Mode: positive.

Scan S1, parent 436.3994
[55.0545 10] <C4H7+>
[57.0701 43] <C4H9+>
[69.0699 3]
[71.0855 31] <C5H11+>
[73.0647 10] <C4H9O+>
[83.0855 7] <C6H11+>
[85.1010 21] <C6H13+>
[89.0595 100]
[96.9217 2]
[97.1012 3]
[99.1166 4] <C7H15+>
[101.0959 22] <C6H13O+>
[107.0700 8] <C4H11O3+>
[113.1321 2]
[117.0907 4] <C6H13O2+>
[133.0857 17]
[145.1219 22] <C8H17O2+>
[151.0962 2]
[155.0700 4]
[177.1117 5]
[189.1477 5] <C10H21O3+>
[195.1225 8] <C8H19O5+>
[251.1848 16] <C12H27O5+ (loss of C12H27N)>
[257.2473 4]
[363.3103 5] <C20H43O5+ (loss of C4H11N)>
[419.3742 6]
Identity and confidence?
Tentatively 1-[2-[2-[2-(2-butoxyethoxy)ethoxy]ethoxy]ethoxy]dodecane, CCCCCCCCCCCCOCCOCCOCCOCCOCCCC or a related isomer (C24H50O5, [M+NH4]+). Class: Organooxygen compounds. Estimated probability 0.66. It comes off at 13.6 min.
Ranked candidates for C24H50O5 [M+NH4]+: 1-[2-[2-[2-(2-butoxyethoxy)ethoxy]ethoxy]ethoxy]dodecane, CCCCCCCCCCCCOCCOCCOCCOCCOCCCC, p=0.66; not listed, p=0.34

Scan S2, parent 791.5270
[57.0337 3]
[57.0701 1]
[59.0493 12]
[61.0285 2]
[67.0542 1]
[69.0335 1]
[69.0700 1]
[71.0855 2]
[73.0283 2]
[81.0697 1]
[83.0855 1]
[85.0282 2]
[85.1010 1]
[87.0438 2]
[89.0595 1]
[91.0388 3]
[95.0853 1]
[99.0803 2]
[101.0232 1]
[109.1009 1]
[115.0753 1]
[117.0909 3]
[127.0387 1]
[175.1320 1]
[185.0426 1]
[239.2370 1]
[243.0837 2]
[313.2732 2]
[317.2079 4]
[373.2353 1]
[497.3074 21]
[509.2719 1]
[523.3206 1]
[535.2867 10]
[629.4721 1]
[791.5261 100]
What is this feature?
By mass alone: 127.0387 C6H7O3+, 117.0909 C6H13O2+, 115.0753 C6H11O2+, 109.1009 C8H13+, 99.0803 C6H11O+, 95.0853 C7H11+, 91.0388 C3H7O3+, 89.0595 C4H9O2+, 87.0438 C4H7O2+, 85.0282 C4H5O2+, 81.0697 C6H9+, 73.0283 C3H5O2+, 71.0855 C5H11+, 61.0285 C2H5O2+, 59.0493 C3H7O+, 57.0701 C4H9+, 57.0337 C3H5O+. No formula scored well. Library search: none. It comes off at 13.5 min.

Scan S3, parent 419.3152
[57.0701 28] <C4H9+>
[71.0855 58] <C5H11+>
[85.1010 33] <C6H13+>
[89.0595 6]
[127.1477 2]
[149.0230 100] <C8H5O3+>
[167.0332 2]
What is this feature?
Ion C26H43O4+, likely [M+H]+ of C26H42O4; structure open. Class: Benzene and substituted derivatives. Estimated probability 0.99. It comes off at 13.6 min.
Ranked candidates for C26H42O4 [M+H]+: Diisononyl phthalate, CC(C)CCCCCCOC(=O)c1ccccc1C(=O)OCCCCCCC(C)C, p=0.30; Bis(3,5,5-trimethylhexyl) phthalate, CC(CCOC(=O)c1ccccc1C(=O)OCCC(C)CC(C)(C)C)CC(C)(C)C, p=0.05; bis(2,4-dimethylheptyl) benzene-1,2-dicarboxylate, CCCC(C)CC(C)COC(=O)c1ccccc1C(=O)OCC(C)CC(C)CCC, p=0.03; not listed, p=0.62

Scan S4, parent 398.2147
[81.0184 100] <CH5O4+>
[94.0262 25] <C3H5NNaO+>
[101.0706 2]
[108.0418 6] <C4H7NNaO+>
[113.0080 4] <CH5O6+>
[122.0576 5] <C5H9NNaO+>
[136.0731 6] <C6H11NNaO+>
[150.0885 11] <C7H13NNaO+>
[164.1043 7] <C8H15NNaO+>
[165.1123 7] <C7H17O4+>
[180.0992 9] <C8H15NNaO2+>
[192.0992 6] <C9H15NNaO2+>
[194.1150 21] <C9H17NNaO2+>
[208.1302 3]
[210.1101 15] <C9H17NNaO3+ (loss of C9H16O4)>
[236.1255 5] <C11H19NNaO3+ (loss of C7H14O4)>
[282.1302 4] <C12H21NNaO5+ (loss of C6H12O2)>
What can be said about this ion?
Ion formula probably C18H33NNaO7+. This ion alone may not settle the call. Estimated probability 0.86. It comes off at 13.5 min.

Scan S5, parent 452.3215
[55.0545 6] <C4H7+>
[57.0701 17] <C4H9+ (piece *CCCC)>
[73.0647 4]
[83.0489 2]
[83.0853 4] <C6H11+>
[89.0595 100] <C4H9O2+>
[101.0959 19] <C6H13O+ (piece *CCOCCCC)>
[107.0700 20] <C4H11O3+>
[111.0439 15] <C6H7O2+>
[129.0544 3]
[133.0855 9] <C6H13O3+>
[145.1221 59] <C8H17O2+ (piece *CCOCCOCCCC)>
[155.0699 82] <C8H11O3+>
[157.0856 18] <C8H13O3+>
[163.1325 82] <C8H19O3+ (piece *OCCOCCOCCCC)>
[173.0806 13] <C8H13O4+>
[217.1066 28] <C10H17O5+>
[239.1488 9] <C10H23O6+>
[255.1585 18]
[261.1327 7]
[273.1694 9]
[317.1953 37]
Annotation?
Likely Bis[2-(2-butoxyethoxy)ethyl] hexandioate, CCCCOCCOCCOC(=O)CCCCC(=O)OCCOCCOCCCC (C22H42O8, [M+NH4]+). Estimated probability 0.71. It comes off at 13.5 min.
Ranked candidates for C22H42O8 [M+NH4]+: Bis[2-(2-butoxyethoxy)ethyl] hexandioate, CCCCOCCOCCOC(=O)CCCCC(=O)OCCOCCOCCCC, p=0.71; not listed, p=0.29

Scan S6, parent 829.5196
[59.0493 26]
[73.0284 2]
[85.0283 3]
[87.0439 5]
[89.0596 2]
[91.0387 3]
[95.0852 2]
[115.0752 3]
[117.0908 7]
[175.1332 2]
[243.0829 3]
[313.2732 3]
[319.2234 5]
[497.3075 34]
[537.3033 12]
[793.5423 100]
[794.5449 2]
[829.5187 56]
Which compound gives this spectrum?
Losses from the precursor: HCl to 793.5423. By mass alone: 117.0908 C6H13O2+, 59.0493 C3H7O+. No formula scored well. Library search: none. It comes off at 13.7 min.

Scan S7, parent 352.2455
[81.0184 100] <CH5O4+>
[94.0262 21] <C3H5NNaO+>
[108.0419 7] <C4H7NNaO+>
[122.0576 4]
[136.0731 6] <C6H11NNaO+>
[150.0886 16] <C7H13NNaO+>
[165.1121 19] <C7H17O4+ (loss of C11H18NNa)>
[180.0993 7] <C8H15NNaO2+ (loss of C10H20O2)>
[192.0992 4]
[194.1149 54] <C9H17NNaO2+ (loss of C9H18O2)>
[210.1099 11] <C9H17NNaO3+ (loss of C9H18O)>
[306.2406 2]
[352.2464 2] <C18H35NNaO4+ precursor>
Best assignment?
Ion C18H35NNaO4+, likely [M+Na]+ of C18H35NO4; structure open. Estimated probability 0.78. It comes off at 13.9 min.
Ranked candidates for C18H35NO4 [M+Na]+: CCCCCCCCC1OOC(CCCCCCCC(N)=O)O1 (in silico), p=0.19; not listed, p=0.81

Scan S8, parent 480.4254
[55.0545 9] <C4H7+>
[57.0701 45] <C4H9+>
[69.0697 2]
[71.0855 32] <C5H11+>
[73.0647 11] <C4H9O+>
[83.0854 6] <C6H11+>
[85.1010 23] <C6H13+>
[87.0437 4] <C4H7O2+>
[89.0595 100]
[97.1008 4] <C7H13+>
[99.1165 4] <C7H15+>
[101.0958 22] <C6H13O+>
[107.0699 4] <C4H11O3+>
[111.1162 3]
[117.0906 8] <C6H13O2+>
[133.0857 23]
[145.1219 22] <C8H17O2+>
[169.1945 3]
[177.1119 7]
[189.1488 6] <C10H21O3+>
[239.1478 6] <C10H23O6+>
[257.2465 5] <C16H33O2+>
[295.2111 8] <C14H31O6+ (loss of C12H27N)>
[407.3347 4] <C22H47O6+ (loss of C4H11N)>
[463.3975 4]
[480.4278 8] <C26H58NO6+ precursor>
What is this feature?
Tentatively CCCCCCCCCCCCOCCOCCOCCOCCOCCOCCCC or a related isomer (C26H54O6, [M+NH4]+). Class: Organooxygen compounds. Estimated probability 0.69. It comes off at 13.9 min.
Ranked candidates for C26H54O6 [M+NH4]+: CCCCCCCCCCCCOCCOCCOCCOCCOCCOCCCC, p=0.69; not listed, p=0.31

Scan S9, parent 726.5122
[57.0330 2] <C3H5O+>
[59.0486 13] <C3H7O+>
[87.0439 2] <C4H7O2+>
[89.0586 1]
[99.0801 1]
[115.0751 1]
[117.0907 3] <C6H13O2+>
[175.1322 1]
[550.4794 47] <C32H65NNaO4+ (loss of C6H8O6)>
[592.4904 1]
[726.5110 100] <C38H73NNaO10+ precursor>
Which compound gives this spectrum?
Ion C38H73NNaO10+, likely [M+Na]+ of C38H73NO10; structure open. Class: Sphingolipids. This scan alone may not settle the call. Estimated probability 0.78. It comes off at 13.8 min.
Ranked candidates for C38H73NO10 [M+Na]+: Alpha-Galactouronosylceramide II, CCCCCCCCCCCCCCCC(O)C(COC1OC(C(=O)O)C(O)C(O)C1O)NC(=O)C(O)CCCCCCCCCCCC, p=0.28; CCCCCCCCCCCCCCC(O)C(O)C(COC1OC(C(=O)O)C(O)C(O)C1O)NC(=O)CCCCCCCCCCCCC (in silico), p=0.05; not listed, p=0.67

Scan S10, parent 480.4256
[55.0545 9] <C4H7+>
[57.0701 47] <C4H9+>
[69.0699 3]
[71.0855 31] <C5H11+>
[73.0648 11] <C4H9O+>
[83.0853 10] <C6H11+>
[85.1010 24] <C6H13+>
[87.0439 4]
[89.0595 100]
[97.1011 5] <C7H13+>
[99.1167 5] <C7H15+>
[101.0960 24] <C6H13O+>
[107.0701 6] <C4H11O3+>
[111.1166 4]
[113.1321 3]
[117.0912 5] <C6H13O2+>
[133.0856 24]
[145.1222 23] <C8H17O2+>
[169.1953 3]
[177.1120 7]
[189.1481 9] <C10H21O3+>
[213.2212 2]
[239.1484 5] <C10H23O6+>
[257.2467 6] <C16H33O2+>
[295.2104 10] <C14H31O6+ (loss of C12H27N)>
[301.2733 3]
[407.3391 5]
[463.3991 4]
[480.4231 7] <C26H58NO6+ precursor>
Annotation?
Tentatively CCCCCCCCCCCCOCCOCCOCCOCCOCCOCCCC or a related isomer (C26H54O6, [M+NH4]+). Class: Organooxygen compounds. Estimated probability 0.69. It comes off at 13.5 min.
Ranked candidates for C26H54O6 [M+NH4]+: CCCCCCCCCCCCOCCOCCOCCOCCOCCOCCCC, p=0.69; not listed, p=0.31

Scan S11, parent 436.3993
[55.0545 7] <C4H7+>
[57.0701 47] <C4H9+>
[69.0700 3]
[71.0855 30] <C5H11+>
[73.0648 9] <C4H9O+>
[83.0854 5] <C6H11+>
[85.1011 22] <C6H13+>
[87.0438 3]
[89.0595 100]
[97.1009 5] <C7H13+>
[99.1166 4] <C7H15+>
[101.0959 20] <C6H13O+>
[107.0700 7] <C4H11O3+>
[111.1163 2]
[113.1323 3]
[117.0910 4]
[133.0857 14]
[145.1220 22] <C8H17O2+>
[151.0966 2]
[155.0699 4]
[156.0732 2]
[163.1332 2]
[169.1953 3]
[177.1117 6]
[189.1485 3]
[195.1224 11] <C8H19O5+>
[251.1850 17] <C12H27O5+ (loss of C12H27N)>
[257.2473 4]
[363.3103 6] <C20H43O5+ (loss of C4H11N)>
[419.3718 4] <C24H51O5+ (loss of NH3)>
Annotation?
Tentatively 1-[2-[2-[2-(2-butoxyethoxy)ethoxy]ethoxy]ethoxy]dodecane, CCCCCCCCCCCCOCCOCCOCCOCCOCCCC or a related isomer (C24H50O5, [M+NH4]+). Class: Organooxygen compounds. Estimated probability 0.66. It comes off at 14.0 min.
Ranked candidates for C24H50O5 [M+NH4]+: 1-[2-[2-[2-(2-butoxyethoxy)ethoxy]ethoxy]ethoxy]dodecane, CCCCCCCCCCCCOCCOCCOCCOCCOCCCC, p=0.66; not listed, p=0.34

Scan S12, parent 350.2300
[89.0595 5]
[94.0259 3]
[151.0961 5] <C6H15O4+ (loss of C12H18NNa)>
[192.0992 27] <C9H15NNaO2+ (loss of C9H18O2)>
[210.1097 100] <C9H17NNaO3+ (loss of C9H16O)>
[276.1572 2]
[350.2302 39] <C18H33NNaO4+ precursor>
Identity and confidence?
Ion C18H33NNaO4+, likely [M+Na]+ of C18H33NO4; structure open. Estimated probability 0.77. It comes off at 13.8 min.

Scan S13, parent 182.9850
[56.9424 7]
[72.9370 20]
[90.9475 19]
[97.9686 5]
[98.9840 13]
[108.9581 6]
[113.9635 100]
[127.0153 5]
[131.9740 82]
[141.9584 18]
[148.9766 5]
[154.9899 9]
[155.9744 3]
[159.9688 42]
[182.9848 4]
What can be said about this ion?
Reads as inorganic or metal-containing ion. Estimated probability 0.80. It comes off at 14.0 min.

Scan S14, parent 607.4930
[55.0545 9] <C4H7+>
[57.0336 8] <C3H5O+>
[57.0701 29] <C4H9+>
[59.0494 10] <C3H7O+>
[67.0542 16] <C5H7+>
[69.0699 18] <C5H9+>
[71.0855 71] <C5H11+>
[79.0540 15] <C6H7+>
[81.0697 31] <C6H9+>
[83.0854 18] <C6H11+>
[85.1009 17] <C6H13+>
[91.0539 14] <C7H7+>
[93.0696 25] <C7H9+>
[95.0853 35] <C7H11+>
[97.1009 11] <C7H13+>
[99.0802 53] <C6H11O+>
[105.0698 14] <C8H9+>
[107.0854 14] <C8H11+>
[109.1009 13] <C8H13+>
[119.0852 8] <C9H11+>
[121.1008 14] <C9H13+>
[133.1009 10] <C10H13+>
[135.1166 16] <C10H15+>
[147.1165 14] <C11H15+>
[149.1318 11] <C11H17+>
[151.1115 25] <C10H15O+>
[161.1322 25] <C12H17+>
[163.1115 11] <C11H15O+>
[179.1426 35] <C12H19O+>
[185.1320 7] <C14H17+>
[241.1949 10] <C18H25+>
[277.2157 94] <C18H29O2+>
[295.2261 21] <C18H31O3+>
[313.2731 82] <C19H37O3+>
[351.2522 48] <C21H35O4+>
[589.4813 100] <C37H65O5+ (loss of H2O)>
What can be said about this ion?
Ion formula probably C37H67O6+. It comes off at 13.5 min.

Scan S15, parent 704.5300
[57.0701 2]
[59.0493 3]
[60.0446 11] <C2H6NO+>
[67.0543 4]
[69.0699 4] <C5H9+>
[81.0698 6] <C6H9+>
[83.0854 4] <C6H11+>
[95.0853 7] <C7H11+>
[97.1011 4]
[109.1010 3]
[111.1166 2]
[244.2266 11] <C14H30NO2+>
[254.2839 3]
[266.2839 23] <C18H36N+>
[284.2943 25] <C18H38NO+>
[492.4767 9] <C32H62NO2+>
[510.4873 100] <C32H64NO3+ (loss of C6H10O7)>
[511.4905 2]
[528.4977 22] <C32H66NO4+ (loss of C6H8O6)>
[686.5182 4]
Best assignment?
Tentatively Alpha-Galactouronosylceramide II, CCCCCCCCCCCCCCCC(O)C(COC1OC(C(=O)O)C(O)C(O)C1O)NC(=O)C(O)CCCCCCCCCCCC or a related isomer (C38H73NO10, [M+H]+). Class: Sphingolipids. Estimated probability 0.70. It comes off at 13.9 min.
Ranked candidates for C38H73NO10 [M+H]+: Alpha-Galactouronosylceramide II, CCCCCCCCCCCCCCCC(O)C(COC1OC(C(=O)O)C(O)C(O)C1O)NC(=O)C(O)CCCCCCCCCCCC, p=0.70; not listed, p=0.30

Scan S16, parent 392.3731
[55.0544 7] <C4H7+>
[57.0701 51] <C4H9+>
[59.0494 2]
[69.0698 3]
[71.0855 34] <C5H11+>
[73.0647 7] <C4H9O+>
[83.0853 5] <C6H11+>
[85.1010 23] <C6H13+>
[87.0440 3]
[89.0595 100]
[97.1009 3]
[99.1165 5] <C7H15+>
[101.0959 21] <C6H13O+>
[107.0703 6] <C4H11O3+>
[111.1165 3]
[117.0909 3]
[133.0857 16]
[145.1222 16] <C8H17O2+>
[149.0231 17]
[150.0264 7]
[151.0960 25] <C6H15O4+>
[189.1488 3]
[207.1587 17] <C10H23O4+ (loss of C12H27N)>
[257.2478 3]
[319.2842 5] <C18H39O4+ (loss of C4H11N)>
[353.9030 3]
[375.3466 12] <C22H47O4+ (loss of NH3)>
Which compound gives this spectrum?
Tentatively 1-[2-[2-(2-butoxyethoxy)ethoxy]ethoxy]dodecane, CCCCCCCCCCCCOCCOCCOCCOCCCC or a related isomer (C22H46O4, [M+NH4]+). Class: Organooxygen compounds. Estimated probability 0.67. It comes off at 13.9 min.
Ranked candidates for C22H46O4 [M+NH4]+: 1-[2-[2-(2-butoxyethoxy)ethoxy]ethoxy]dodecane, CCCCCCCCCCCCOCCOCCOCCOCCCC, p=0.67; not listed, p=0.33

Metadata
Source given for the study: environmental samples
Extract: PPL solid-phase extraction
Material: algae extract
Method: laboratory 16
Project: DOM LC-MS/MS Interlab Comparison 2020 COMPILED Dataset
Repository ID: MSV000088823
